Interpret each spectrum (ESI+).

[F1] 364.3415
89.0610 = 211
133.0863 = 80
151.0963 = 1000 (C6H15O4+)
347.3158 = 400 (C20H43O4+)
364.3417 = 408 (C20H46NO4+ (precursor))
Which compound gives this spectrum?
[M+NH4]+ of C20H42O4; probably 2-[2-(2-tetradecoxyethoxy)ethoxy]ethanol, CCCCCCCCCCCCCCOCCOCCOCCO or a near isomer. Likely class: Organooxygen compounds. Estimated probability 0.72. Retention 158 s.
Ranked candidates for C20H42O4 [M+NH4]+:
  2-[2-(2-tetradecoxyethoxy)ethoxy]ethanol, CCCCCCCCCCCCCCOCCOCCOCCO, p=72%
  something else, p=28%

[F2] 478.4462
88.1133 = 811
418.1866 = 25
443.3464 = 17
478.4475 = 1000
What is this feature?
Low-mass fragments fit 88.1133 C5H14N+. Retention 155 s.

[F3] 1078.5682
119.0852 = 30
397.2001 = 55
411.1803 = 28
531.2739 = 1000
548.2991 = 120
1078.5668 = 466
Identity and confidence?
Best ion formula, uncertain: C66H80NO12+. This ion alone may not settle the call. Some main peaks are unassigned, so the spectrum may be mixed. Retention 156 s.

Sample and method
Source: Homo sapiens
Sample: method: reversed-phase LC-MS, positive mode, QTOF; treatment: peak exercise; material: plasma; clinical group: healthy control
Project: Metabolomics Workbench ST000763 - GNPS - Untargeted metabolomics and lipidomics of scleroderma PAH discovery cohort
